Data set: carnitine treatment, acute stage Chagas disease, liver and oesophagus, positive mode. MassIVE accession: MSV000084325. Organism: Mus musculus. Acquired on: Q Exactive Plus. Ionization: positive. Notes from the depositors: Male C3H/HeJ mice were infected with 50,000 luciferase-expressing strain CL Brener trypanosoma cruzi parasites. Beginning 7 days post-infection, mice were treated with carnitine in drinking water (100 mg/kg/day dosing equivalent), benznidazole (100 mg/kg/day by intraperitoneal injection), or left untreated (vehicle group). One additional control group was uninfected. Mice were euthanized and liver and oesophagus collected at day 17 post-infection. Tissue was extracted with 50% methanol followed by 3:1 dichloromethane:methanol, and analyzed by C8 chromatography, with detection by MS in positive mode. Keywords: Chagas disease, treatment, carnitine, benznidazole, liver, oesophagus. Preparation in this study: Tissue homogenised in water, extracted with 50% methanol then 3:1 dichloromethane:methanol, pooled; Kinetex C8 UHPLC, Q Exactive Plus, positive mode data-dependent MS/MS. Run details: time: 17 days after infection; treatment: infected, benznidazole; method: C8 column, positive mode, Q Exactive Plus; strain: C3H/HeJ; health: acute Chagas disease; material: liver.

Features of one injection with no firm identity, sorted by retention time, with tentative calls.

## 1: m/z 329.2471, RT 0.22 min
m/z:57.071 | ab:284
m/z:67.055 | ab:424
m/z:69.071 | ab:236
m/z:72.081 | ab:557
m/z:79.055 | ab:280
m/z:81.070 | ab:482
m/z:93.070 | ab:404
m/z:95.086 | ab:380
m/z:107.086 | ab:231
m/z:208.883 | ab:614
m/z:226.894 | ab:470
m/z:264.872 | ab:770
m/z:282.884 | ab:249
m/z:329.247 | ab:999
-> Ion formula C22H33O2+; adduct and structure open.
Peaks: 329.247 = C22H33O2+ precursor | 107.086 = C8H11+ | 95.086 = C7H11+ | 93.070 = C7H9+ | 81.070 = C6H9+ | 79.055 = C6H7+ | 69.071 = C5H9+ | 67.055 = C5H7+ | 57.071 = C4H9+

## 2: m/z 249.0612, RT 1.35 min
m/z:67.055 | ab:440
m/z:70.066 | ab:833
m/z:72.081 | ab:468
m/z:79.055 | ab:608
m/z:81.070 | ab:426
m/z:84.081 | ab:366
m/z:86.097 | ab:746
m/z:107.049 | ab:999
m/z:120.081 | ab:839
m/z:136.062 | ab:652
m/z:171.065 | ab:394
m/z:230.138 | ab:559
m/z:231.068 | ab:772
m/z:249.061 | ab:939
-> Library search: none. No confident formula. Small ions: 70.066 C4H8N+. Possible markers: 70.066 (proline immonium).

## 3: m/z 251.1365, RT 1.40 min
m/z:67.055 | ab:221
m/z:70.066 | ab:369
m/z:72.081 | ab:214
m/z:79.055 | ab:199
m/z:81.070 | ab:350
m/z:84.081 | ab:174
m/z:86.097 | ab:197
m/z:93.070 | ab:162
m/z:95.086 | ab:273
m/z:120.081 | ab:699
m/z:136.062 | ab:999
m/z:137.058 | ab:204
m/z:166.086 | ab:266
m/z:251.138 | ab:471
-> Likely formula C11H20N2O3 ([M+Na]+, ion C11H20N2NaO3+). Likely class: Carboxylic acids and derivatives. Another ion of the same compound would help confirm this.
Peaks: 251.138 = C11H20N2NaO3+ precursor | 166.086 = C9H12NO2+ (loss of C2H8NNaO) | 137.058 = C6H10NaO2+ (loss of C5H10N2O) | 120.081 = C8H10N+ (loss of C3H10NNaO3) | 95.086 = C7H11+ (loss of C4H9N2NaO3) | 93.070 = C7H9+ (loss of C4H11N2NaO3) | 86.097 = C5H12N+ (loss of C6H8NNaO3) | 84.081 = C5H10N+ (loss of C6H10NNaO3) | 81.070 = C6H9+ (loss of C5H11N2NaO3) | 79.055 = C6H7+ (loss of C5H13N2NaO3) | 72.081 = C4H10N+ (loss of C7H10NNaO3) | 70.066 = C4H8N+ (loss of C7H12NNaO3) | 67.055 = C5H7+ (loss of C6H13N2NaO3)

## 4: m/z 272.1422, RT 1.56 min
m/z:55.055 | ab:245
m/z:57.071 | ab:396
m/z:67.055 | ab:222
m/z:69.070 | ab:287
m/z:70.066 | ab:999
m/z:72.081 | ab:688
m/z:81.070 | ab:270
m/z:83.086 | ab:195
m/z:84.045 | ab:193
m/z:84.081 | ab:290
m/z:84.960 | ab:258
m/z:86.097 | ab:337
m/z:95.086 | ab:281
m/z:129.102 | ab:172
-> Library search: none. Tentative formulas, best first: C12H22N3O2S+ (88% of fragment height); C20H18N+ (72% of fragment height). Small ions: 95.086 C7H11+, 86.097 C5H12N+, 84.081 C5H10N+, 84.045 C4H6NO+, 83.086 C6H11+, 81.070 C6H9+, 72.081 C4H10N+, 70.066 C4H8N+, 69.070 C5H9+, 67.055 C5H7+, 57.071 C4H9+, 55.055 C4H7+. Possible markers: 86.097 (leucine or isoleucine immonium), 84.081 (lysine or pipecolate immonium), 84.045 (glutamate or glutamine fragment).

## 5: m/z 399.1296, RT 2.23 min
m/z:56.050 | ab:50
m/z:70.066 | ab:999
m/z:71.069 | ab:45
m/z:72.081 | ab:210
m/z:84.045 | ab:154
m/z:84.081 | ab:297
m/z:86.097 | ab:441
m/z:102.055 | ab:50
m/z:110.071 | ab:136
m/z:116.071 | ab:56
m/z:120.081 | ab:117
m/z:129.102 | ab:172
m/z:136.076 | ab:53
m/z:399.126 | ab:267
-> Likely Riboflavin, Cc1cc2nc3c(=O)[nH]c(=O)nc-3n(CC(O)C(O)C(O)CO)c2cc1C (C17H20N4O6, [M+Na]+).
Peaks: 399.126 = C17H20N4NaO6+ precursor | 136.076 = C8H10NO+ | 129.102 = C6H13N2O+ | 120.081 = C8H10N+ | 116.071 = C5H10NO2+ | 110.071 = C5H8N3+ | 102.055 = C4H8NO2+ | 86.097 = C5H12N+ | 84.081 = C5H10N+ | 84.045 = C4H6NO+ | 72.081 = C4H10N+ | 70.066 = C4H8N+ | 56.050 = C3H6N+
Structure candidates for C17H20N4O6 [M+Na]+, most likely first: Riboflavin, Cc1cc2nc3c(=O)[nH]c(=O)nc-3n(CC(O)C(O)C(O)CO)c2cc1C 0.74 | something else 0.26

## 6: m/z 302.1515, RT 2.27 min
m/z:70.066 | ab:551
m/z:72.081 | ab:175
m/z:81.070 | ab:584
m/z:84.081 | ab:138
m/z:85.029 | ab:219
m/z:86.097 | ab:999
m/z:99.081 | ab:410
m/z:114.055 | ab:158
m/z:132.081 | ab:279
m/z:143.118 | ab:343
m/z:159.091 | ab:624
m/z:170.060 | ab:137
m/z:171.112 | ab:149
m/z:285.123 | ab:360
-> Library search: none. Tentative formulas, best first: C13H24N3O3S+ (94% of fragment height). Small ions: 159.091 C10H11N2+, 132.081 C9H10N+, 114.055 C5H8NO2+, 99.081 C6H11O+, 86.097 C5H12N+, 85.029 C4H5O2+, 84.081 C5H10N+, 81.070 C6H9+, 72.081 C4H10N+, 70.066 C4H8N+. Possible markers: 159.091 (tryptophan immonium), 86.097 (leucine or isoleucine immonium), 70.066 (proline immonium).

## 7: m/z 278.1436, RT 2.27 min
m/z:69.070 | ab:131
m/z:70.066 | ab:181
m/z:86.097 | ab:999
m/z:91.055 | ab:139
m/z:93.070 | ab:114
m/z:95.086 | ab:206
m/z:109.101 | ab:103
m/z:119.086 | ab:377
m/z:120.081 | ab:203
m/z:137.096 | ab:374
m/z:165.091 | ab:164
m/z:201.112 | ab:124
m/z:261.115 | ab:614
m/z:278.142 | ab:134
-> Ion formula probably C12H24NO4S+.
Peaks: 278.142 = C12H24NO4S+ precursor | 261.115 = C12H21O4S+ (loss of NH3) | 201.112 = C10H17O4+ (loss of C2H7NS) | 165.091 = C10H13O2+ (loss of C2H11NO2S) | 137.096 = C9H13O+ (loss of C3H11NO3S) | 119.086 = C9H11+ (loss of C3H13NO4S) | 109.101 = C8H13+ (loss of C4H11NO4S) | 95.086 = C7H11+ (loss of C5H13NO4S) | 93.070 = C7H9+ (loss of C5H15NO4S) | 91.055 = C7H7+ (loss of C5H17NO4S) | 69.070 = C5H9+

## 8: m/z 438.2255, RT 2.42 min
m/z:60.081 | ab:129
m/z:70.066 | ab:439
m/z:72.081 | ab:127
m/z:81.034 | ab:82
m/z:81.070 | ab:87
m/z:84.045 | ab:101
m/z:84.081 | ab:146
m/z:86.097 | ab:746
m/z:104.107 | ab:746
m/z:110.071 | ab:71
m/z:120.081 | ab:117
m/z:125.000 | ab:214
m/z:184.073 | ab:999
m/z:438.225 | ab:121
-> Likely formula C19H36NO8P ([M+H]+, ion C19H37NO8P+).
Peaks: 438.225 = C19H37NO8P+ precursor | 184.073 = C5H15NO4P+ | 125.000 = C2H6O4P+ | 120.081 = C8H10N+ | 104.107 = C5H14NO+ | 86.097 = C5H12N+ | 84.081 = C5H10N+ | 84.045 = C4H6NO+ | 81.070 = C6H9+ | 81.034 = C5H5O+ | 72.081 = C4H10N+ | 70.066 = C4H8N+ | 60.081 = C3H10N+

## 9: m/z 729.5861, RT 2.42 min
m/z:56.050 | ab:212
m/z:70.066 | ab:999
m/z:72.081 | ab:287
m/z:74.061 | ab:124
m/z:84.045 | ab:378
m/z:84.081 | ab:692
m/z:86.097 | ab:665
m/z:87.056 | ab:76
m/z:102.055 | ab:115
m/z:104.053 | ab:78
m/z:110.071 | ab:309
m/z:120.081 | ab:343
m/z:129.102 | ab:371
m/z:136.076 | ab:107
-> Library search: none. No confident formula. Small ions: 120.081 C8H10N+, 102.055 C4H8NO2+, 87.056 C3H7N2O+, 86.097 C5H12N+, 84.081 C5H10N+, 84.045 C4H6NO+, 74.061 C3H8NO+, 72.081 C4H10N+, 70.066 C4H8N+, 56.050 C3H6N+. Possible markers: 120.081 (phenylalanine immonium), 86.097 (leucine or isoleucine immonium), 84.081 (lysine or pipecolate immonium).

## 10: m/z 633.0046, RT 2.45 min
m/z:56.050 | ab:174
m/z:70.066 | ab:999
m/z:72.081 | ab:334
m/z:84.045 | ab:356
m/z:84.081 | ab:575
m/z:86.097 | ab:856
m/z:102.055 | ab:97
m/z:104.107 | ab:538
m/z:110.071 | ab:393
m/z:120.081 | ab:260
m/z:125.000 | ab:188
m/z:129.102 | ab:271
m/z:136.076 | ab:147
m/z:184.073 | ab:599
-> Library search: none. No confident formula. Small ions: 120.081 C8H10N+, 104.107 C5H14NO+, 102.055 C4H8NO2+, 86.097 C5H12N+, 84.081 C5H10N+, 84.045 C4H6NO+, 72.081 C4H10N+, 70.066 C4H8N+, 56.050 C3H6N+. Possible markers: 120.081 (phenylalanine immonium), 104.107 (choline), 84.081 (lysine or pipecolate immonium).

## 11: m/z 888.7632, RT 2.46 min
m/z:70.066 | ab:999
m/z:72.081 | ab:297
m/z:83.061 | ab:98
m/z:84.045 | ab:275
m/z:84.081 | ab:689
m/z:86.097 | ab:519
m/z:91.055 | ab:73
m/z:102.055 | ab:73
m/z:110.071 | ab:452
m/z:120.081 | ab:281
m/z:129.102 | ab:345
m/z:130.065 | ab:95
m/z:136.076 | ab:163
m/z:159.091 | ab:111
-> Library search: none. No confident formula. Small ions: 159.091 C10H11N2+, 130.065 C9H8N+, 120.081 C8H10N+, 110.071 C5H8N3+, 102.055 C4H8NO2+, 91.055 C7H7+, 86.097 C5H12N+, 84.081 C5H10N+, 84.045 C4H6NO+, 83.061 C4H7N2+, 72.081 C4H10N+, 70.066 C4H8N+. Possible markers: 120.081 (phenylalanine immonium), 110.071 (histidine immonium), 86.097 (leucine or isoleucine immonium).

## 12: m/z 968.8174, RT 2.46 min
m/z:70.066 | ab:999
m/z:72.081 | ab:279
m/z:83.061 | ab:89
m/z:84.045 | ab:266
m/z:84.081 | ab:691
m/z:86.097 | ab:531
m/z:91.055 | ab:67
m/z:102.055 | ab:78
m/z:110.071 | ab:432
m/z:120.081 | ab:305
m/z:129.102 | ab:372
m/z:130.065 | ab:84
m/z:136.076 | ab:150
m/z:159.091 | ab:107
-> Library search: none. No confident formula. Small ions: 159.091 C10H11N2+, 130.065 C9H8N+, 120.081 C8H10N+, 110.071 C5H8N3+, 102.055 C4H8NO2+, 91.055 C7H7+, 86.097 C5H12N+, 84.081 C5H10N+, 84.045 C4H6NO+, 83.061 C4H7N2+, 72.081 C4H10N+, 70.066 C4H8N+. Possible markers: 120.081 (phenylalanine immonium), 110.071 (histidine immonium), 86.097 (leucine or isoleucine immonium).

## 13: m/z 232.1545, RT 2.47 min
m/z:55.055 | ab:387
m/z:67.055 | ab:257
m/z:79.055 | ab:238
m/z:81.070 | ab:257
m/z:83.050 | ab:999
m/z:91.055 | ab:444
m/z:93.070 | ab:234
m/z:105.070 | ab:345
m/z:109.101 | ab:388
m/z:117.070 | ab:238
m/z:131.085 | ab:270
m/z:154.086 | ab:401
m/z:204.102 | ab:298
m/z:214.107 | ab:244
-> Ion formula probably C11H22NO4+.
Peaks: 154.086 = C8H12NO2+ (loss of C3H10O2) | 131.085 = C10H11+ (loss of CH11NO4) | 117.070 = C9H9+ (loss of C2H13NO4) | 109.101 = C8H13+ (loss of C3H9NO4) | 105.070 = C8H9+ (loss of C3H13NO4) | 93.070 = C7H9+ (loss of C4H13NO4) | 91.055 = C7H7+ (loss of C4H15NO4) | 83.050 = C5H7O+ (loss of C6H15NO3) | 81.070 = C6H9+ (loss of C5H13NO4) | 79.055 = C6H7+ (loss of C5H15NO4) | 67.055 = C5H7+ (loss of C6H15NO4) | 55.055 = C4H7+ (loss of C7H15NO4)

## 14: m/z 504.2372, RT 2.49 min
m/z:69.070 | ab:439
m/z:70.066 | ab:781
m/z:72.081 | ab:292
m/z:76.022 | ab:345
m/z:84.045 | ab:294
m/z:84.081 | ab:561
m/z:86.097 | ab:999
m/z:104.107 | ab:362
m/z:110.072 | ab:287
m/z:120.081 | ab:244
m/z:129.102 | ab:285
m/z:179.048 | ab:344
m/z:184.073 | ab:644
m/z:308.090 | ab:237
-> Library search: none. Tentative formulas, best first: C22H38N3O8S+ (100% of fragment height). Small ions: 120.081 C8H10N+, 104.107 C5H14NO+, 86.097 C5H12N+, 84.081 C5H10N+, 84.045 C4H6NO+, 72.081 C4H10N+, 70.066 C4H8N+, 69.070 C5H9+. Possible markers: 120.081 (phenylalanine immonium), 104.107 (choline), 84.081 (lysine or pipecolate immonium).

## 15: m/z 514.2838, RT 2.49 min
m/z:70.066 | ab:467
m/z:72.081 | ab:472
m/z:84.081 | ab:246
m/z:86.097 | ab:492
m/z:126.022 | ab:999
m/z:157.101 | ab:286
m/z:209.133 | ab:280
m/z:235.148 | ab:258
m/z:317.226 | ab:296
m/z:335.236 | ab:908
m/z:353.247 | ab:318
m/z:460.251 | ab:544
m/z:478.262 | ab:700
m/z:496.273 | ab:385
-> Likely formula C26H43NO7S ([M+H]+, ion C26H44NO7S+). Likely class: Steroids and steroid derivatives.
Peaks: 496.273 = C26H42NO6S+ (loss of H2O) | 478.262 = C26H40NO5S+ (loss of 2 H2O) | 460.251 = C26H38NO4S+ (loss of 3 H2O) | 353.247 = C24H33O2+ (loss of C2H11NO5S) | 335.236 = C24H31O+ (loss of C2H13NO6S) | 317.226 = C24H29+ (loss of C2H15NO7S) | 235.148 = C18H19+ | 209.133 = C16H17+ | 157.101 = C12H13+ | 126.022 = C2H8NO3S+ | 86.097 = C5H12N+ | 84.081 = C5H10N+ | 72.081 = C4H10N+ | 70.066 = C4H8N+
Structure candidates for C26H43NO7S [M+H]+, most likely first: 7-oxo-taurodeoxycholate, CC(CCC(=O)NCCS(=O)(=O)O)C1CCC2C3C(=O)CC4CC(O)CCC4(C)C3CC(O)C12C 0.07 | CC(CCC(=O)NCCS(=O)(=O)O)C1CCC2C3C(=O)C(O)C4CC(O)CCC4(C)C3CCC12C (in silico) 0.06 | something else 0.87

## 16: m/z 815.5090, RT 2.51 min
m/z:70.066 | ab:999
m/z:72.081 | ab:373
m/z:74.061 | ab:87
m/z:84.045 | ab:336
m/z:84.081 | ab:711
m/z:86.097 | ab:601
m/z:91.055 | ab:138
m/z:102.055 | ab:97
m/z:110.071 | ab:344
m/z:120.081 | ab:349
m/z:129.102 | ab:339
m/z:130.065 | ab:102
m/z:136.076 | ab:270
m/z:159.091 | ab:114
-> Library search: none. No confident formula. Small ions: 159.091 C10H11N2+, 130.065 C9H8N+, 120.081 C8H10N+, 102.055 C4H8NO2+, 91.055 C7H7+, 86.097 C5H12N+, 84.081 C5H10N+, 84.045 C4H6NO+, 74.061 C3H8NO+, 72.081 C4H10N+, 70.066 C4H8N+. Possible markers: 120.081 (phenylalanine immonium), 86.097 (leucine or isoleucine immonium), 84.081 (lysine or pipecolate immonium).

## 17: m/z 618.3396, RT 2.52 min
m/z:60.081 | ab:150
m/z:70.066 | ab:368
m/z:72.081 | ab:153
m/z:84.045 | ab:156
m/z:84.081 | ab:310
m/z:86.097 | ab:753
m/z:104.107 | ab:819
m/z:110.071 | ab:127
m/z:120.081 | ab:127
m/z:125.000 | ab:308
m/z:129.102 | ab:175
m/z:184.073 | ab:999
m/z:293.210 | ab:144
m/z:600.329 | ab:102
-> Likely formula C30H52NO10P ([M+H]+, ion C30H53NO10P+).
Peaks: 600.329 = C30H51NO9P+ (loss of H2O) | 293.210 = C18H29O3+ | 184.073 = C5H15NO4P+ | 125.000 = C2H6O4P+ | 120.081 = C8H10N+ | 104.107 = C5H14NO+ | 86.097 = C5H12N+ | 84.081 = C5H10N+ | 84.045 = C4H6NO+ | 72.081 = C4H10N+ | 70.066 = C4H8N+ | 60.081 = C3H10N+

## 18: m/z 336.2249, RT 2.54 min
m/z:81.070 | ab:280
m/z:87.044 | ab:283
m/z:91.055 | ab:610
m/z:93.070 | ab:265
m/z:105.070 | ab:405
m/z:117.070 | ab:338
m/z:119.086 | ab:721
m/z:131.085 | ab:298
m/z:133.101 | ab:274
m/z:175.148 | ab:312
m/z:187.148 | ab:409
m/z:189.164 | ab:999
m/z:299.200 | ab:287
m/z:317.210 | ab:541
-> Ion formula C20H31O4+; adduct and structure open. The selected precursor is its M+1 isotope peak.

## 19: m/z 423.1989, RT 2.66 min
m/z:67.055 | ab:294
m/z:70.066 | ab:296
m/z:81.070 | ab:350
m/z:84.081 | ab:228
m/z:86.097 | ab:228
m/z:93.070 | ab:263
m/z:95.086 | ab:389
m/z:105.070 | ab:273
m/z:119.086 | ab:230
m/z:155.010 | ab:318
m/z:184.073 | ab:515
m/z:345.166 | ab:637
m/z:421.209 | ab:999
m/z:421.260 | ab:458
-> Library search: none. No confident formula. Small ions: 119.086 C9H11+, 105.070 C8H9+, 95.086 C7H11+, 93.070 C7H9+, 86.097 C5H12N+, 84.081 C5H10N+, 81.070 C6H9+, 70.066 C4H8N+, 67.055 C5H7+. Possible markers: 84.081 (lysine or pipecolate immonium), 70.066 (proline immonium).

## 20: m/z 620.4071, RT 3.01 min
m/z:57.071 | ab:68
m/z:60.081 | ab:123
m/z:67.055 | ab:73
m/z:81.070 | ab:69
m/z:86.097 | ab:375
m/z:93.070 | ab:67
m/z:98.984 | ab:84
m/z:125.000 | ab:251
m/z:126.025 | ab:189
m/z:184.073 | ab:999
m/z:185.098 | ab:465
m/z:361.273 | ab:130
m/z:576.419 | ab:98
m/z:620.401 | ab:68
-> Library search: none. No confident formula. Small ions: 93.070 C7H9+, 86.097 C5H12N+, 81.070 C6H9+, 67.055 C5H7+, 60.081 C3H10N+, 57.071 C4H9+.

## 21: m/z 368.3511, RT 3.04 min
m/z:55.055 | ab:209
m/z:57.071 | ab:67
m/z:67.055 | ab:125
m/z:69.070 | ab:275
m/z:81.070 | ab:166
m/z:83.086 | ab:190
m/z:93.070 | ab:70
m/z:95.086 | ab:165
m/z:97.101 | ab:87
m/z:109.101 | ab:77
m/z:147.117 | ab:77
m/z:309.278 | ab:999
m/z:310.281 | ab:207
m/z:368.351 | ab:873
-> A weak lead: FA 18:1 ester of choline, C23H46NO2, [M]+.
Peaks: 368.351 = C23H46NO2+ precursor | 309.278 = C20H37O2+ (loss of C3H9N) | 147.117 = C11H15+ | 109.101 = C8H13+ | 97.101 = C7H13+ | 95.086 = C7H11+ | 93.070 = C7H9+ | 83.086 = C6H11+ | 81.070 = C6H9+ | 69.070 = C5H9+ | 67.055 = C5H7+ | 57.071 = C4H9+ | 55.055 = C4H7+

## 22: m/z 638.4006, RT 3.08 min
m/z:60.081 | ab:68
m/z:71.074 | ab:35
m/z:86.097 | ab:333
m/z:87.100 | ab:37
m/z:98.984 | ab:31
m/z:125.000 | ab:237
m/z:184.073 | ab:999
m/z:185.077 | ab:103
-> A weak lead: PC 23:1;O2, C31H60NO10P, [M+H]+.
Peaks: 184.073 = C5H15NO4P+ | 125.000 = C2H6O4P+ | 86.097 = C5H12N+ | 60.081 = C3H10N+

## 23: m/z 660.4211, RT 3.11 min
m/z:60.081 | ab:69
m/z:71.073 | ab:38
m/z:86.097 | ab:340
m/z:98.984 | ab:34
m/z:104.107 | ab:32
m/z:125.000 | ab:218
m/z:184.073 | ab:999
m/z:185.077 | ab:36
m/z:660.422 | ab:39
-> A weak lead: PC 26:2;O2, C34H64NO10P, [M+H-H2O]+.
Peaks: 660.422 = C34H63NO9P+ precursor | 184.073 = C5H15NO4P+ | 125.000 = C2H6O4P+ | 86.097 = C5H12N+ | 60.081 = C3H10N+

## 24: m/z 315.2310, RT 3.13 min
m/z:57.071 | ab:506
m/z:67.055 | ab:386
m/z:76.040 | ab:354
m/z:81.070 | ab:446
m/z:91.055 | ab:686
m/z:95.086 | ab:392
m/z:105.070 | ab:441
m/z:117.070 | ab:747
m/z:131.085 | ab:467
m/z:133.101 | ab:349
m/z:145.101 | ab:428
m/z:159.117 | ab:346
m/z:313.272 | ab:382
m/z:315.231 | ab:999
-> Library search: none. No confident formula. Small ions: 159.117 C12H15+, 145.101 C11H13+, 133.101 C10H13+, 131.085 C10H11+, 117.070 C9H9+, 105.070 C8H9+, 95.086 C7H11+, 91.055 C7H7+, 81.070 C6H9+, 76.040 C2H6NO2+, 67.055 C5H7+, 57.071 C4H9+. Possible markers: 91.055 (benzyl or tropylium).

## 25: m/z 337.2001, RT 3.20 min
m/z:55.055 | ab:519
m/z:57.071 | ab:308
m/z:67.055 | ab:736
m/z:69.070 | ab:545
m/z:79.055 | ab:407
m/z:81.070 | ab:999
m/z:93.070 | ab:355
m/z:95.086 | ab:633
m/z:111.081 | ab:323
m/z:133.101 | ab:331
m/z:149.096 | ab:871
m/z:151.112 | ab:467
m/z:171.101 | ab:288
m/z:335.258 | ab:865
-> Likely formula C19H28O5 ([M+H]+, ion C19H29O5+).
Peaks: 171.101 = C9H15O3+ (loss of C10H14O2) | 151.112 = C10H15O+ (loss of C9H14O4) | 149.096 = C10H13O+ (loss of C9H16O4) | 133.101 = C10H13+ | 111.081 = C7H11O+ | 95.086 = C7H11+ | 93.070 = C7H9+ | 81.070 = C6H9+ | 79.055 = C6H7+ | 69.070 = C5H9+ | 67.055 = C5H7+ | 57.071 = C4H9+ | 55.055 = C4H7+

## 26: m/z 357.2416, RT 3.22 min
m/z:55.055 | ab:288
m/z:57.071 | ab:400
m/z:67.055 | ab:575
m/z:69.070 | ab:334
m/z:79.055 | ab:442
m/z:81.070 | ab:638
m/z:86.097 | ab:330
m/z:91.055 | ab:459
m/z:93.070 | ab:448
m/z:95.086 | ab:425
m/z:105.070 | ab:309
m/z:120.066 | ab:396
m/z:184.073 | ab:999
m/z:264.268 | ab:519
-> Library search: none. No confident formula. Small ions: 120.066 C4H10NO3+, 105.070 C8H9+, 95.086 C7H11+, 93.070 C7H9+, 91.055 C7H7+, 86.097 C5H12N+, 81.070 C6H9+, 79.055 C6H7+, 69.070 C5H9+, 67.055 C5H7+, 57.071 C4H9+, 55.055 C4H7+. Possible markers: 91.055 (benzyl or tropylium).

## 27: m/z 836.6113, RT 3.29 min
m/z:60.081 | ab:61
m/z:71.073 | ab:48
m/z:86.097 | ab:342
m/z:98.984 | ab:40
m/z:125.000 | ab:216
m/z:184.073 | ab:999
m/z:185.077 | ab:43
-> A weak lead: PC 40:6, C48H84NO8P, [M+H]+. The selected precursor is its M+2 isotope peak.

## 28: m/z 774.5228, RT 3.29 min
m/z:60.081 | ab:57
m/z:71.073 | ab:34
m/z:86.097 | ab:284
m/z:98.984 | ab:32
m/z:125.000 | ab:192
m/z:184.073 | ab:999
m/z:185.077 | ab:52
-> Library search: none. No confident formula. Small ions: 86.097 C5H12N+, 60.081 C3H10N+.

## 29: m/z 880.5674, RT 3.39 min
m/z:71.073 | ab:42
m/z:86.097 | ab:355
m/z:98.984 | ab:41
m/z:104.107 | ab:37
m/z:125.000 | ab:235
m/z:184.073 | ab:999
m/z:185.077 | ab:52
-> Ion formula probably C46H84NNaO11P+. Another ion of the same compound would help confirm this.
Peaks: 86.097 = C5H12N+
